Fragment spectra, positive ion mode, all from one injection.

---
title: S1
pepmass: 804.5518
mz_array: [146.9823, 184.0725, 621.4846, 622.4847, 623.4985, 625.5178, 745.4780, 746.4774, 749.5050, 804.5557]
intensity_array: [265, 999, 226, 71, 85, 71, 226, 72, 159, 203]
label: [null, "C5H15NO4P+", null, null, "C34H72O7P+", null, "C43H70O8P+ loss of C3H9N", null, null, "C46H79NO8P+ precursor"]
Probably PC 38:7, C46H78NO8P, as [M+H]+. Estimated probability 0.90. Elutes at 724 s.

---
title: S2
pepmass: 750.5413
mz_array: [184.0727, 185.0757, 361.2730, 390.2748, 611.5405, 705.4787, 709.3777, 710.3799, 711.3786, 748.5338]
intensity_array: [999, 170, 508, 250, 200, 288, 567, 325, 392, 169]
Best ion formula, uncertain: C43H77NO7P+. Elutes at 727 s.

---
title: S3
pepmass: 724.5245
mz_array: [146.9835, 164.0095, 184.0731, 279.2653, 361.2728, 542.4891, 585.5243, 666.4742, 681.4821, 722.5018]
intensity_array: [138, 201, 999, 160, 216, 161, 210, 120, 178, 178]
label: ["C4H4O4P+", "C4H7NO4P+", "C5H15NO4P+", null, "C23H37O3+", null, "C39H69O3+", null, "C39H70O7P+ loss of C2H5N", null]
Best ion formula, uncertain: C41H75NO7P+. Elutes at 728 s.

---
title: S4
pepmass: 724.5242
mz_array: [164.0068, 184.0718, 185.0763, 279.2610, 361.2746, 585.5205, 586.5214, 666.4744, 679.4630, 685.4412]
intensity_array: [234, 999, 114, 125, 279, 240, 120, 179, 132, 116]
label: [null, "C9H12O4+•", null, null, null, "C39H69O3+", null, null, null, null]
Composition C41H75NO7P+; not identified further. A better scan would help confirm this. Estimated probability 0.93. Elutes at 731 s.

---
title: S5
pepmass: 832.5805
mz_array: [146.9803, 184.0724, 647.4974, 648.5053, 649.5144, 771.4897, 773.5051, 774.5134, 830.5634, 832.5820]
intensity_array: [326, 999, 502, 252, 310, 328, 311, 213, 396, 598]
label: [null, null, null, "C37H72NNaO4P+", null, null, "C43H75NaO8P+ loss of C3H9N", "C43H76NaO8P+•", null, "C46H84NNaO8P+ precursor"]
Best ion formula, uncertain: C46H84NNaO8P+. A better scan would help confirm this. Estimated probability 0.72. Elutes at 739 s.

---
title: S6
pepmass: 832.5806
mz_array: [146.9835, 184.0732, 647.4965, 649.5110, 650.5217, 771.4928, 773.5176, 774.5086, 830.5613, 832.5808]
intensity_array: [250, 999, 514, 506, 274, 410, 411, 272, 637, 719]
Composition C48H83NO8P+; not identified further. A better scan would help confirm this. Elutes at 740 s.

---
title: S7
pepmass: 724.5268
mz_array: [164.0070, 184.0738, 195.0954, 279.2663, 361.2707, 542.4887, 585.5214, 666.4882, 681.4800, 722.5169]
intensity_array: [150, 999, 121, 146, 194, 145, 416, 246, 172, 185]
Best ion formula, uncertain: C41H75NO7P+. Elutes at 752 s.

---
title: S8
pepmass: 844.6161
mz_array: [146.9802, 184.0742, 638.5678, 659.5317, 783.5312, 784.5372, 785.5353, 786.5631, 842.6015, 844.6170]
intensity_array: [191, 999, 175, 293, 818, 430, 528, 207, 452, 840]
Best ion formula, uncertain: C50H87NO7P+. A better scan would help confirm this. Elutes at 753 s.

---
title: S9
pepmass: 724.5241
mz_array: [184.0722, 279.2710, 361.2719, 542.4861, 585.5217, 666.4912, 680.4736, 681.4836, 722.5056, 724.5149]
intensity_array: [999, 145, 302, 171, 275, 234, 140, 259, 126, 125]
label: ["C5H15NO4P+", null, "C23H37O3+", null, "C39H69O3+", null, "C39H69O7P+•", "C39H70O7P+ loss of C2H5N", null, null]
Best ion formula, uncertain: C41H75NO7P+. Estimated probability 0.58. Elutes at 756 s.

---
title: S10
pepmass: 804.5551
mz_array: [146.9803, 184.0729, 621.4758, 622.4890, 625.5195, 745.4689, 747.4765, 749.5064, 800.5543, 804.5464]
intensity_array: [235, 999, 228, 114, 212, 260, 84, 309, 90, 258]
label: [null, "C5H15NO4P+", null, null, "C41H69O4+", null, null, null, null, "C46H79NO8P+ precursor"]
C46H79NO8P+; most likely C46H78NO8P as [M+H]+. No structure assigned. A better scan would help confirm this. Estimated probability 0.76. Elutes at 756 s.

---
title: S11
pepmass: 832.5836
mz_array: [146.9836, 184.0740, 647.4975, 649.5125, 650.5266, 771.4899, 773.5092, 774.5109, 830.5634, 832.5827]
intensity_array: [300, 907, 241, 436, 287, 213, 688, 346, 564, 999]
Composition C48H83NO8P+; not identified further. A better scan would help confirm this. Elutes at 757 s.

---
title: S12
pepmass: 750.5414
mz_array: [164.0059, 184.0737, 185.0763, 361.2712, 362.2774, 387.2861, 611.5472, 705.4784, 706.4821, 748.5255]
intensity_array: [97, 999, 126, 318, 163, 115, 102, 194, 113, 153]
C43H77NO7P+; most likely C43H76NO7P as [M+H]+. No structure assigned. Elutes at 760 s.

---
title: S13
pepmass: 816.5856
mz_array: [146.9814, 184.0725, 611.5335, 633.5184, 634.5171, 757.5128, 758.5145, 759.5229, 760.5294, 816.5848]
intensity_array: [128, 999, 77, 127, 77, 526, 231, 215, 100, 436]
label: ["C2H5NaO4P+", null, "C39H72NaO3+", null, null, "C43H75NaO7P+ loss of C3H9N", null, null, null, "C46H84NNaO7P+ precursor"]
Best ion formula, uncertain: C46H84NNaO7P+. Class: Glycerophospholipids. Estimated probability 0.66. Elutes at 766 s.

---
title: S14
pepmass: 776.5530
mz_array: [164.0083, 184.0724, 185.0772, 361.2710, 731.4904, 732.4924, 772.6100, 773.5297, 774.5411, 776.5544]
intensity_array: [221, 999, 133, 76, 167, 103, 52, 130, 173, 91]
label: [null, "C5H15NO4P+", null, null, null, "C42H71NO7P+ loss of C3H8", null, null, null, "C45H79NO7P+ precursor"]
Best ion formula, uncertain: C45H79NO7P+. Elutes at 767 s.

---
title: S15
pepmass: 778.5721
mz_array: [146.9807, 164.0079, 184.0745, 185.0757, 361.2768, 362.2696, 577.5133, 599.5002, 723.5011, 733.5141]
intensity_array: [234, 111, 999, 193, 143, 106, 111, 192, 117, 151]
label: [null, null, "C12H10NO+", null, "C26H35N+•", "C22H36NO3+", null, "C39H67O4+", null, "C43H74O7P+ loss of C2H7N"]
Best ion formula, uncertain: C45H81NO7P+. Elutes at 768 s.

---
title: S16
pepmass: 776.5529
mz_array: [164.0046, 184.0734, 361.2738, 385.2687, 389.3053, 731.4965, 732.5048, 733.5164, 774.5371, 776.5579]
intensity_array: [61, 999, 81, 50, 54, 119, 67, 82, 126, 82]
label: [null, "C5H15NO4P+", "C23H37O3+", null, "C25H41O3+", "C43H72O7P+ loss of C2H7N", null, "C43H74O7P+ loss of C2H5N", null, "C45H79NO7P+ precursor"]
Best ion formula, uncertain: C45H79NO7P+. Elutes at 770 s.

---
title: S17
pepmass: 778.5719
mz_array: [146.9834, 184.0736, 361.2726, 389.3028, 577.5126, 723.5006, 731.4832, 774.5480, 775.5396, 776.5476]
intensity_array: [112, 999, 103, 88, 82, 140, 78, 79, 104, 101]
label: ["C4H4O4P+", "C5H15NO4P+", "C23H37O3+", "C25H41O3+", null, null, null, null, null, null]
Best ion formula, uncertain: C45H81NO7P+. Estimated probability 0.75. Elutes at 779 s.

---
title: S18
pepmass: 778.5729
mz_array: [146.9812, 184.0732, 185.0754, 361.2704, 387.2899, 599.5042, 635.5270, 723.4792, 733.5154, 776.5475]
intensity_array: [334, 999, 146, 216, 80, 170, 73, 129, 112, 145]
label: [null, "C5H15NO4P+", null, null, "C25H39O3+", null, null, null, "C43H74O7P+ loss of C2H7N", null]
Best ion formula, uncertain: C45H81NO7P+. Estimated probability 0.74. Elutes at 785 s.

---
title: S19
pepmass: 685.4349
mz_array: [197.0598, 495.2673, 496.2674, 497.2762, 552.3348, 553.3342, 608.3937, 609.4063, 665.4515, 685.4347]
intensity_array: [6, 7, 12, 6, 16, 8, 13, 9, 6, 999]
Best ion formula, uncertain: C42H63NaO4P+. This ion alone may not settle the call. Elutes at 786 s.

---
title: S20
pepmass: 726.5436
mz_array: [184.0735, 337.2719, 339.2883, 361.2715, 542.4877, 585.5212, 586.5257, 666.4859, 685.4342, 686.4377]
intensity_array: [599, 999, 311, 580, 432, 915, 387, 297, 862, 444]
label: ["C5H15NO4P+", "C21H37O3+", "C21H39O3+", "C23H37O3+", null, "C39H69O3+", null, "C38H69NO6P+ loss of C3H8O", null, null]
Composition C41H77NO7P+; not identified further. A better scan would help confirm this. Estimated probability 0.98. Elutes at 790 s.

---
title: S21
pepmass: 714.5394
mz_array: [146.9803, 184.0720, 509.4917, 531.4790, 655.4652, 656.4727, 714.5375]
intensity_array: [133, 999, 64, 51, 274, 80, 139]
label: [null, null, "C33H65O3+", null, "C35H69NaO7P+ loss of C3H9N", null, "C38H78NNaO7P+ precursor"]
Best ion formula, uncertain: C38H78NNaO7P+. Class: Glycerophospholipids. A better scan would help confirm this. Estimated probability 0.86. Elutes at 793 s.

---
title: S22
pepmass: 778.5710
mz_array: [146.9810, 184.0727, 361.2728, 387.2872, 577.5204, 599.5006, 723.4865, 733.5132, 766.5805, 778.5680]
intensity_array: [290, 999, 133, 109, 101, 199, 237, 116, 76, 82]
label: [null, "C5H15NO4P+", "C23H37O3+", "C25H39O3+", null, "C39H67O4+", null, "C43H74O7P+ loss of C2H7N", null, "C45H81NO7P+ precursor"]
C45H81NO7P+; most likely C45H80NO7P as [M+H]+. No structure assigned. Estimated probability 0.71. Elutes at 793 s.

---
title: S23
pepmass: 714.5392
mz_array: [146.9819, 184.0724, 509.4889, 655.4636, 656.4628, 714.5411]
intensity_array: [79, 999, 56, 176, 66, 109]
label: ["C2H5NaO4P+", null, null, "C35H69NaO7P+ loss of C3H9N", "C34H68NNaO7P+ loss of C4H10", "C38H78NNaO7P+ precursor"]
Best ion formula, uncertain: C38H78NNaO7P+. A better scan would help confirm this. Estimated probability 0.87. Elutes at 794 s.

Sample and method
Sample origin: Homo sapiens
Mass spectrometer: maXis
Preparation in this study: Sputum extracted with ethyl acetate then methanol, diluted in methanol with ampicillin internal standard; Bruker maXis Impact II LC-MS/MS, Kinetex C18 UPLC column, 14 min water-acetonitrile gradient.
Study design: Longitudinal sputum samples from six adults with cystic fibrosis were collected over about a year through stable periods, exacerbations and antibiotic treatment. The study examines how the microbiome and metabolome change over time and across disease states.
Extract: ethyl acetate and methanol
Method: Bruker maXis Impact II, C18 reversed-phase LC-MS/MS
Material: sputum
Clinical group: cystic fibrosis
Title: Longitudinal CF Sputum Samples
